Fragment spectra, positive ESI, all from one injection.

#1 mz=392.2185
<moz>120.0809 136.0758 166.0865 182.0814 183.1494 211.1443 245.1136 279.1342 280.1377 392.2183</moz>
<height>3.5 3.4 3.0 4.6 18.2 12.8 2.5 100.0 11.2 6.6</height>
<ion>"" "" "" "C9H12NO3+" "C10H19N2O+" "C11H19N2O2+ (loss of C9H11NO3)" "" "C14H19N2O4+ (loss of C6H11NO)" "" "precursor"</ion>
[M+H]+ of C20H29N3O5; a weak lead is Ile-Pro-Tyr, CCC(C)C(N)C(=O)N1CCCC1C(=O)NC(Cc1ccc(O)cc1)C(=O)O or something close to it. Likely class: Carboxylic acids and derivatives. (p = 0.52). Elutes at 2.2 min.
Ranked candidates for C20H29N3O5 [M+H]+: Ile-Pro-Tyr, CCC(C)C(N)C(=O)N1CCCC1C(=O)NC(Cc1ccc(O)cc1)C(=O)O (0.16) | Leu-Pro-Tyr, CC(C)CC(N)C(=O)N1CCCC1C(=O)NC(Cc1ccc(O)cc1)C(=O)O (0.11) | none of these (0.73)

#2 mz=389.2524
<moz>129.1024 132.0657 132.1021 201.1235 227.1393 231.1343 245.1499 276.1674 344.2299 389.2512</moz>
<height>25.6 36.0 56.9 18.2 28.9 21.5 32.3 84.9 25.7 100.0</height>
<ion>"" "C5H10NO3+" "C6H14NO2+" "C9H17N2O3+ (loss of C7H16N4O2)" "C11H19N2O3+ (loss of C5H14N4O2)" "C10H19N2O4+ (loss of C6H14N4O)" "C11H21N2O4+ (loss of C5H12N4O)" "C10H22N5O4+ (loss of C6H11NO)" "C15H30N5O4+ (loss of CH3NO)" "precursor"</ion>
Tentative composition C16H33N6O5+. A better scan would help confirm this. (p = 0.66). Elutes at 2.2 min.

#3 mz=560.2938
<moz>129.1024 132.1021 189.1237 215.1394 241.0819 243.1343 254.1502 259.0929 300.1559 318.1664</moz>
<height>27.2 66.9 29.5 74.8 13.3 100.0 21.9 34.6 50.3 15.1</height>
<ion>"" "C6H14NO2+" "C8H17N2O3+" "C10H19N2O3+" "C10H13N2O5+" "C11H19N2O4+" "C12H20N3O3+" "C10H15N2O6+" "C13H22N3O5+" "C13H24N3O6+"</ion>
Ion C24H42N5O10+, likely [M+H]+ of C24H41N5O10; structure open. (p = 0.75). Elutes at 2.2 min.

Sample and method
Species: Mycobacterium sp. YR708
Mass spectrometer: Q Exactive
Extract: methanol-water (1:1)
Medium: R2A
Strain: Mycobacterium sp. YR708
Material: culture supernatant
Method: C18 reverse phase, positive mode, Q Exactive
Study: Populus trees 153 microbial isolates
